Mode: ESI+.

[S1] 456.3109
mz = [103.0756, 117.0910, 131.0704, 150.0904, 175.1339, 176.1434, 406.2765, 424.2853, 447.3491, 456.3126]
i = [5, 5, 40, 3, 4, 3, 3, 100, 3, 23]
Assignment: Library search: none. No formula scored well. RT = 7.1 min

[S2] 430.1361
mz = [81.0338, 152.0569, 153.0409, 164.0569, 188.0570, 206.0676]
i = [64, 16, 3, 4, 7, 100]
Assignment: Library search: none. No formula scored well. Fragments with one fitting formula: 81.0338 C5H5O+. RT = 6.5 min

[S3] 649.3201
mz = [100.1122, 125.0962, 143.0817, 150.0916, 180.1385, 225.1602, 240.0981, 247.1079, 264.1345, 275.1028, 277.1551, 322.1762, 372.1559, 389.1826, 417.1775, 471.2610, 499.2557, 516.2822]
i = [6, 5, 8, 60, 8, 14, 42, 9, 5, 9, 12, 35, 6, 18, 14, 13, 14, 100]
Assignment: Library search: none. No formula scored well. Fragments with one fitting formula: 143.0817 C6H11N2O2+, 100.1122 C6H14N+. RT = 6.3 min

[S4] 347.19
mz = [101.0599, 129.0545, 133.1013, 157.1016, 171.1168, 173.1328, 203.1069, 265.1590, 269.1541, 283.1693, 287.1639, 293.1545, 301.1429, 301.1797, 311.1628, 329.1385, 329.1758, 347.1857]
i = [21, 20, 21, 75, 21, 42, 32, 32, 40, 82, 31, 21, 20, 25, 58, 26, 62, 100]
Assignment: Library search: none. No formula scored well. Fragments with one fitting formula: 173.1328 C13H17+, 171.1168 C13H15+, 157.1016 C12H13+, 133.1013 C10H13+. RT = 6.5 min

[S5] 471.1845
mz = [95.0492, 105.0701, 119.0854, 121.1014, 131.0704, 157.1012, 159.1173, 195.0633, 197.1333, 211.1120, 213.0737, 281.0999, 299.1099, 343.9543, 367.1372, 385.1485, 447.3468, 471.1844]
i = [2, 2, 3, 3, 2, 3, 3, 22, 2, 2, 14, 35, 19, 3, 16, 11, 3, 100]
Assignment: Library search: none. No formula scored well. Fragments with one fitting formula: 159.1173 C12H15+, 157.1012 C12H13+, 121.1014 C9H13+, 119.0854 C9H11+, 105.0701 C8H9+. RT = 7.2 min

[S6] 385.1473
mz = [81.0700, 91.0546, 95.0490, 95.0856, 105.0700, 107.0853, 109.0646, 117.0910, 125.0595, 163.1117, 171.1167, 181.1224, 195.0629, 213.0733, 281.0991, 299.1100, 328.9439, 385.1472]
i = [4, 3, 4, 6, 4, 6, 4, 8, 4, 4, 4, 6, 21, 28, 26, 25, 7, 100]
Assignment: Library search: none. No formula scored well. Fragments with one fitting formula: 171.1167 C13H15+, 107.0853 C8H11+, 105.0700 C8H9+, 95.0856 C7H11+, 91.0546 C7H7+, 81.0700 C6H9+. RT = 6.2 min

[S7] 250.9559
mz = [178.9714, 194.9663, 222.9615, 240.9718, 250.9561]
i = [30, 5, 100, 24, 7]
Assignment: Likely inorganic or metal-containing ion. Confidence 0.80. RT = 6.5 min

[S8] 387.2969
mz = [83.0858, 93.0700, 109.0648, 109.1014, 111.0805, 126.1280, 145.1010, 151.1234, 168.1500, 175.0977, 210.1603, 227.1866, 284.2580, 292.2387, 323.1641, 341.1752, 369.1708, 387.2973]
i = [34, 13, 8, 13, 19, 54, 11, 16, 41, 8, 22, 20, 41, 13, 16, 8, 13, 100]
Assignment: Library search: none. No formula scored well. Fragments with one fitting formula: 151.1234 C9H15N2+, 145.1010 C11H13+, 126.1280 C8H16N+, 109.1014 C8H13+, 93.0700 C7H9+, 83.0858 C6H11+. RT = 6.8 min

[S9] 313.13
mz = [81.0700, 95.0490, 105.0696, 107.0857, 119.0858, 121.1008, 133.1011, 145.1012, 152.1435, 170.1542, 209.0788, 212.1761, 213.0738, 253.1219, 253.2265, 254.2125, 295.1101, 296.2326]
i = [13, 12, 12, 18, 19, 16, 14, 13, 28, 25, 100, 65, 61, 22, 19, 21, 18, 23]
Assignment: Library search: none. No formula scored well. Fragments with one fitting formula: 152.1435 C10H18N+, 145.1012 C11H13+, 133.1011 C10H13+, 121.1008 C9H13+, 119.0858 C9H11+, 107.0857 C8H11+, 105.0696 C8H9+, 81.0700 C6H9+. RT = 6.2 min

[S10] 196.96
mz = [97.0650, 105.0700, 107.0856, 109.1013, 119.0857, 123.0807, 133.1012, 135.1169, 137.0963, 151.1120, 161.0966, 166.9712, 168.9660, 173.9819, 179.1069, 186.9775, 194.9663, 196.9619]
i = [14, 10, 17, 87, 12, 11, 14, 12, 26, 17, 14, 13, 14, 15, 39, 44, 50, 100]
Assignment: Likely inorganic or metal-containing ion. This scan alone may not settle the call. Confidence 0.78. RT = 6.5 min

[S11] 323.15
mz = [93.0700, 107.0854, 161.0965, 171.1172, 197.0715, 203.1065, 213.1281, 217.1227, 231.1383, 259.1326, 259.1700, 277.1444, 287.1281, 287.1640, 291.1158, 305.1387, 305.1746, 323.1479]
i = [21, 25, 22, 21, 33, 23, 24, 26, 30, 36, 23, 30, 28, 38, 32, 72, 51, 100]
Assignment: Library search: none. No formula scored well. Fragments with one fitting formula: 171.1172 C13H15+, 107.0854 C8H11+, 93.0700 C7H9+. RT = 6.2 min

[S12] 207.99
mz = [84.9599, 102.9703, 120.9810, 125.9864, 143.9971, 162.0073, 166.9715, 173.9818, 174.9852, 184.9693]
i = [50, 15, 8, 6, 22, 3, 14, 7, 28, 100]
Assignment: Likely inorganic or metal-containing ion. Confidence 0.80. RT = 7.2 min

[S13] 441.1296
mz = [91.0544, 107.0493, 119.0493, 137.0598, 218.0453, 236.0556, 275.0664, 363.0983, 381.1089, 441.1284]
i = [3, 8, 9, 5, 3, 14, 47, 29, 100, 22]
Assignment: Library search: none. No formula scored well. RT = 6.5 min

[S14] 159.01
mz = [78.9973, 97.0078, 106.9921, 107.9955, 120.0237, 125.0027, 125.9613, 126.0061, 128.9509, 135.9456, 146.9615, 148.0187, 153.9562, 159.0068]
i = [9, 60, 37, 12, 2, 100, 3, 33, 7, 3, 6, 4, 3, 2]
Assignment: Reads as calcium adduct ion (CaC6H5N3+). Confidence 0.62. RT = 7.4 min

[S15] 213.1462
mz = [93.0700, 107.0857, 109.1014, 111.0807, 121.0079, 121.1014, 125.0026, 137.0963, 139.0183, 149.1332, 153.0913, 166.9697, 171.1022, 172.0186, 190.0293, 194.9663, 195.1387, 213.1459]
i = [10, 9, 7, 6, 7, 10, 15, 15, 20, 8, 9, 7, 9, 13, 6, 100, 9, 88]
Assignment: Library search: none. No formula scored well. RT = 6.8 min

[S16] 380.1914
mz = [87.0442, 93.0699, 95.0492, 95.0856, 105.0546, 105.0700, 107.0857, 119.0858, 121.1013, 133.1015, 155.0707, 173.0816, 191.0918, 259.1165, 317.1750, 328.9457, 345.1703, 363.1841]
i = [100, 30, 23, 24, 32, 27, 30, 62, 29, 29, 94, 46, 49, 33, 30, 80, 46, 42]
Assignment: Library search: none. No formula scored well. Fragments with one fitting formula: 155.0707 C8H11O3+, 133.1015 C10H13+, 121.1013 C9H13+, 119.0858 C9H11+, 107.0857 C8H11+, 105.0700 C8H9+, 105.0546 C4H9O3+, 95.0856 C7H11+, 93.0699 C7H9+, 87.0442 C4H7O2+. RT = 6.2 min

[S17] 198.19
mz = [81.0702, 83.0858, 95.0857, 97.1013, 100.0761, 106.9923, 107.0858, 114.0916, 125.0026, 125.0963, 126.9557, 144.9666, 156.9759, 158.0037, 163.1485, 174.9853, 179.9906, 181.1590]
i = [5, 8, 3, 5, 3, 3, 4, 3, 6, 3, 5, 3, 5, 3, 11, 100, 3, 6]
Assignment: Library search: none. No formula scored well. RT = 7.4 min

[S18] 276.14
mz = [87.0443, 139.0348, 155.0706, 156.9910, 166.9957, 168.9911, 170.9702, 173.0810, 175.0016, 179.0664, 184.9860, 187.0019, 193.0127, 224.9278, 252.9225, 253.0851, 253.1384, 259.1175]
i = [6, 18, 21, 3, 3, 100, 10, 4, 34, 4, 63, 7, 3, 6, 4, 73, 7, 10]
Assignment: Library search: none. No formula scored well. RT = 6.9 min

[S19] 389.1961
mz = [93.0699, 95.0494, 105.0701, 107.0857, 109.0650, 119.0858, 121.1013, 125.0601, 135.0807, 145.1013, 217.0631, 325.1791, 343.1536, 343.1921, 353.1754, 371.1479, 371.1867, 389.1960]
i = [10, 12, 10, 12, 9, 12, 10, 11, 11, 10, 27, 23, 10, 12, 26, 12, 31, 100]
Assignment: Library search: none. No formula scored well. Fragments with one fitting formula: 145.1013 C11H13+, 135.0807 C9H11O+, 125.0601 C7H9O2+, 121.1013 C9H13+, 119.0858 C9H11+, 109.0650 C7H9O+, 107.0857 C8H11+, 105.0701 C8H9+, 95.0494 C6H7O+, 93.0699 C7H9+. RT = 6.7 min

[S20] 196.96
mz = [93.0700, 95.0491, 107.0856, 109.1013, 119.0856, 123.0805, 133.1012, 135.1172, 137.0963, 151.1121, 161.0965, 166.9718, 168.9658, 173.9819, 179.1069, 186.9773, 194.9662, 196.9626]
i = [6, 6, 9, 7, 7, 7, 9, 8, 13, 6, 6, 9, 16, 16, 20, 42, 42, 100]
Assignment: Likely inorganic or metal-containing ion. This scan alone may not settle the call. Confidence 0.78. RT = 6.9 min

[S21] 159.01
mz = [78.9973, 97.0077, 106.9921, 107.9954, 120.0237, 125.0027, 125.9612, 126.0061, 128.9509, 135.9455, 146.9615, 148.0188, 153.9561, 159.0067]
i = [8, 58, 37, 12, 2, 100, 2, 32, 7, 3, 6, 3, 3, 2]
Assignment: Reads as calcium adduct ion (CaC6H5N3+). Confidence 0.62. RT = 6.7 min

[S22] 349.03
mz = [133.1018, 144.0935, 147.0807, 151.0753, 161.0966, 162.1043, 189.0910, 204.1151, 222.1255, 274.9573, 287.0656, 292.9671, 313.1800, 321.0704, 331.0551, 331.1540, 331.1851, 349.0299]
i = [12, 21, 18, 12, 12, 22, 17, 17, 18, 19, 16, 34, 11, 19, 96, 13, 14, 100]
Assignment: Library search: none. No formula scored well. Fragments with one fitting formula: 133.1018 C10H13+. RT = 7.3 min

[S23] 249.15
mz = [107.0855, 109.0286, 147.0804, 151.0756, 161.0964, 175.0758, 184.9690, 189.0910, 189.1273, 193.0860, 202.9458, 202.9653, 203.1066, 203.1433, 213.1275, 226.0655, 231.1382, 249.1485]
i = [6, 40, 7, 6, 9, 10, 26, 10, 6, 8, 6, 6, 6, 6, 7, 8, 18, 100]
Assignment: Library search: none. No formula scored well. Fragments with one fitting formula: 107.0855 C8H11+. RT = 6.5 min

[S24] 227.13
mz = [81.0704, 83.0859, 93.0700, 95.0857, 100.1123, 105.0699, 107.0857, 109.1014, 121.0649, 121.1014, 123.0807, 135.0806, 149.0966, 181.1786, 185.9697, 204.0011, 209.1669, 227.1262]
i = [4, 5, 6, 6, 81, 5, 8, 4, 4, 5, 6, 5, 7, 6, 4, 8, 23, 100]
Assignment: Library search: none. No formula scored well. Fragments with one fitting formula: 149.0966 C10H13O+, 123.0807 C8H11O+, 121.1014 C9H13+, 107.0857 C8H11+, 105.0699 C8H9+, 100.1123 C6H14N+, 95.0857 C7H11+, 93.0700 C7H9+, 83.0859 C6H11+, 81.0704 C6H9+. RT = 7.3 min

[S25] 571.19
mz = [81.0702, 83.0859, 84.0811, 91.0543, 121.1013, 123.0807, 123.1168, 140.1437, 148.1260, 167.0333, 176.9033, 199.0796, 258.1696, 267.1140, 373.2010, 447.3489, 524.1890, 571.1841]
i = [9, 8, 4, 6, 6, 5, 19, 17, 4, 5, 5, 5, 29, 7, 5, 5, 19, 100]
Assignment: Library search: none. No formula scored well. Fragments with one fitting formula: 140.1437 C9H18N+, 123.1168 C9H15+, 123.0807 C8H11O+, 121.1013 C9H13+, 91.0543 C7H7+, 84.0811 C5H10N+, 83.0859 C6H11+, 81.0702 C6H9+. Possible markers: 91.0543 (benzyl or tropylium). RT = 7.1 min

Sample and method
Study organism: Pseudonitzschia
MS platform: Q-Exactive
Extract: unfiltered
Setting: coastal seawater site
Material: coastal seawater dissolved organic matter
Study: Pseudonitzschia Metabolomes
Accession: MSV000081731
